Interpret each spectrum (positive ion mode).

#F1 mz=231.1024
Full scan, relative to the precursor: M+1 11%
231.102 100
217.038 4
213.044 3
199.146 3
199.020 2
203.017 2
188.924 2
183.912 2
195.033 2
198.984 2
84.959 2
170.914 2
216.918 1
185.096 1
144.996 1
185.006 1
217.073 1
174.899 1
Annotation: The ion is C14H15O3+. This scan alone may not settle the call. Elutes at 7.7 min. Energy setting: 32.

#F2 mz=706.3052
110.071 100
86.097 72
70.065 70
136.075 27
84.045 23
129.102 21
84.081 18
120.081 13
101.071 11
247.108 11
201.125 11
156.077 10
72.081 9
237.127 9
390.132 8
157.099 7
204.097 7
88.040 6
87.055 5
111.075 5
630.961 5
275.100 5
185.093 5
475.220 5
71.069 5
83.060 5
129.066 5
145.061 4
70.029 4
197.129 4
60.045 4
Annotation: Small ions: 156.077 C6H10N3O2+, 136.075 C8H10NO+, 129.102 C6H13N2O+, 120.081 C8H10N+, 110.071 C5H8N3+, 101.071 C4H9N2O+, 88.040 C3H6NO2+, 87.055 C3H7N2O+, 86.097 C5H12N+, 84.081 C5H10N+, 84.045 C4H6NO+, 72.081 C4H10N+, 70.065 C4H8N+. The spectrum may be mixed. Elutes at 7.7 min. Energy setting: 32.

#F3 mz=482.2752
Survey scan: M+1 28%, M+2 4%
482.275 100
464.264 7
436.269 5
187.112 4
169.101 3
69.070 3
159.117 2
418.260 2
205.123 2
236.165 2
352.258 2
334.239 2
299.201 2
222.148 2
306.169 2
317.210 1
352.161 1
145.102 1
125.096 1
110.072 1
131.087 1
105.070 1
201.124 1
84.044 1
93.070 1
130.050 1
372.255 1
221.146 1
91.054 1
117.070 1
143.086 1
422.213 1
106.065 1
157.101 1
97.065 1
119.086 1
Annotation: Ion C25H40NO8+, likely [M+H]+ of C25H39NO8; structure open. Elutes at 7.7 min. Energy setting: 32.
Fragment ions: m/z 482.275 C25H40NO8+ precursor; m/z 464.264 C25H38NO7+; m/z 436.269 C24H38NO6+; m/z 418.260 C24H36NO5+; m/z 334.239 C20H32NO3+; m/z 299.201 C20H27O2+; m/z 236.165 C14H22NO2+; m/z 222.148 C13H20NO2+; m/z 205.123 C13H17O2+; m/z 187.112 C13H15O+; m/z 169.101 C13H13+; m/z 159.117 C12H15+; m/z 157.101 C12H13+; m/z 145.102 C11H13+; m/z 143.086 C11H11+; m/z 130.050 C5H8NO3+; m/z 125.096 C8H13O+; m/z 119.086 C9H11+; m/z 117.070 C9H9+; m/z 106.065 C7H8N+; m/z 105.070 C8H9+; m/z 97.065 C6H9O+; m/z 93.070 C7H9+; m/z 91.054 C7H7+; m/z 84.044 C4H6NO+; m/z 69.070 C5H9+

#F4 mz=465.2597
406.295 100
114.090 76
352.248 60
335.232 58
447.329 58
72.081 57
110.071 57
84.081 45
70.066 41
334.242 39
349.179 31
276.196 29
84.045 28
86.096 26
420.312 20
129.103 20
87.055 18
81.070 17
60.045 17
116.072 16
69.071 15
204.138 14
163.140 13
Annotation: Small ions: 129.103 C6H13N2O+, 110.071 C5H8N3+, 87.055 C3H7N2O+, 86.096 C5H12N+, 84.081 C5H10N+, 84.045 C4H6NO+, 81.070 C6H9+, 72.081 C4H10N+, 70.066 C4H8N+, 60.045 C2H6NO+. The spectrum may be mixed. Elutes at 7.7 min. Energy setting: 32.

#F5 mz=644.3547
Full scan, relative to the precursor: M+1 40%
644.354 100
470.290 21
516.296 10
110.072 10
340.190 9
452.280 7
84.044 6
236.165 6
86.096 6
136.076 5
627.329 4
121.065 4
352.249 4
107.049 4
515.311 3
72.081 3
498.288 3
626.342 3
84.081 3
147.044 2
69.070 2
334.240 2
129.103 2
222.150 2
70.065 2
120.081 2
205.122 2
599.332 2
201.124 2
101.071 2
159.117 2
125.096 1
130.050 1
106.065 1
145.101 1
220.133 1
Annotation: Ion C34H50N3O9+, likely [M+H]+ of C34H49N3O9; structure open. Elutes at 7.7 min. Energy setting: 32.
Fragment ions: m/z 644.354 C34H50N3O9+ precursor; m/z 627.329 C34H47N2O9+; m/z 626.342 C34H48N3O8+; m/z 599.332 C33H47N2O8+; m/z 516.296 C29H42NO7+; m/z 515.311 C29H43N2O6+; m/z 498.288 C32H38N2O3+•; m/z 470.290 C28H40NO5+; m/z 452.280 C28H38NO4+; m/z 352.249 C20H34NO4+; m/z 340.190 C21H26NO3+; m/z 334.240 C23H30N2+•; m/z 236.165 C14H22NO2+; m/z 220.133 C13H18NO2+; m/z 205.122 C13H17O2+; m/z 201.124 C9H17N2O3+; m/z 159.117 C12H15+; m/z 147.044 C9H7O2+; m/z 145.101 C11H13+; m/z 136.076 C8H10NO+; m/z 130.050 C5H8NO3+; m/z 129.103 C6H13N2O+; m/z 125.096 C8H13O+; m/z 121.065 C8H9O+; m/z 120.081 C8H10N+; m/z 110.072 C5H8N3+; m/z 107.049 C7H7O+; m/z 106.065 C7H8N+; m/z 101.071 C4H9N2O+; m/z 86.096 C5H12N+; m/z 84.081 C5H10N+; m/z 84.044 C4H6NO+; m/z 72.081 C4H10N+; m/z 70.065 C4H8N+; m/z 69.070 C5H9+

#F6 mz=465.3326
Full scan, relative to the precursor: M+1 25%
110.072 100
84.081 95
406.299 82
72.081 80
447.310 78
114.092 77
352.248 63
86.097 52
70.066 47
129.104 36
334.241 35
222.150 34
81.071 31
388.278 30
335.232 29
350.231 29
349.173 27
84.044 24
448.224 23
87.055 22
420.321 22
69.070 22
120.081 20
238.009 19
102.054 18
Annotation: Small ions: 120.081 C8H10N+, 114.092 C6H12NO+, 87.055 C3H7N2O+, 86.097 C5H12N+, 84.081 C5H10N+, 84.044 C4H6NO+, 72.081 C4H10N+, 70.066 C4H8N+, 69.070 C5H9+. Elutes at 7.7 min. Energy setting: 32.

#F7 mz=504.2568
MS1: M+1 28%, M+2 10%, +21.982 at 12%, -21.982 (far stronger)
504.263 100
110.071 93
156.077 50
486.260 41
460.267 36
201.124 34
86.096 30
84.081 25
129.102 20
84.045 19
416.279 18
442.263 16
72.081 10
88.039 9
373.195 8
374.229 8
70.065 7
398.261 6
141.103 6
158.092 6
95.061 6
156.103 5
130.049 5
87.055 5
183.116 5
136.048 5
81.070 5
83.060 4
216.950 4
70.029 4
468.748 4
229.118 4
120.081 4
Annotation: Mass differences fit CO2 to 460.267. Small ions: 158.092 C6H12N3O2+, 156.077 C6H10N3O2+, 141.103 C7H13N2O+, 129.102 C6H13N2O+, 110.071 C5H8N3+, 95.061 C5H7N2+, 88.039 C3H6NO2+, 87.055 C3H7N2O+, 86.096 C5H12N+, 84.081 C5H10N+, 84.045 C4H6NO+, 72.081 C4H10N+, 70.065 C4H8N+. Elutes at 7.7 min. Energy setting: 32.

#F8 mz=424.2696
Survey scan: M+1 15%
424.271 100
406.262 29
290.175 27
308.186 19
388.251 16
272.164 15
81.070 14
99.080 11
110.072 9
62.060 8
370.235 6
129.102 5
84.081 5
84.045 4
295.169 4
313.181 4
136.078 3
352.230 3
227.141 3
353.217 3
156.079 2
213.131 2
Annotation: Ion formula probably C23H38NO6+. Elutes at 7.7 min. Energy setting: 32.
Fragment ions: m/z 424.271 C23H38NO6+ precursor; m/z 370.235 C20H34O6+•; m/z 313.181 C20H25O3+; m/z 308.186 C17H26NO4+; m/z 295.169 C20H23O2+; m/z 290.175 C17H24NO3+; m/z 99.080 C6H11O+; m/z 84.081 C5H10N+; m/z 84.045 C4H6NO+; m/z 81.070 C6H9+; m/z 62.060 C2H8NO+

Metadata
Sample origin: Homo sapiens
Instrument: Thermo Q Exactive HF-X Orbitrap
Study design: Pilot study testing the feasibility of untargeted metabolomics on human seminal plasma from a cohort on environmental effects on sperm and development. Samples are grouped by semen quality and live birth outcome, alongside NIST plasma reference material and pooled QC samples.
Material: seminal plasma
Birth outcome: Not-live birth
Clinical group: low semen quality
Run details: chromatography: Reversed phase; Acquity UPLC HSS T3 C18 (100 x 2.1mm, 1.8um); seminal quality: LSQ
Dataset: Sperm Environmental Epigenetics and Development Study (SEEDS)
